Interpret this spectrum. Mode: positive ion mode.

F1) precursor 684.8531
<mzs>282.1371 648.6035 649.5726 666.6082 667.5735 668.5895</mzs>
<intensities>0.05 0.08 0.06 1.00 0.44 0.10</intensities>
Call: Reads as inorganic or metal-containing ion. Confidence 0.65. Retention 798 s.

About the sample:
Species: Fungi
Mass spectrometer: amaZon X
Preparation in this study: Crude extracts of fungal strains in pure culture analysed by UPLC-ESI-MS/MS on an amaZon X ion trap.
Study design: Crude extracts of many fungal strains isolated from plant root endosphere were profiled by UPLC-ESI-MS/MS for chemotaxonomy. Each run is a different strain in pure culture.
Setting: root endosphere isolate
Material: crude extract of pure fungal culture
Method: UPLC-ESI-MS/MS, amaZon X
Dataset: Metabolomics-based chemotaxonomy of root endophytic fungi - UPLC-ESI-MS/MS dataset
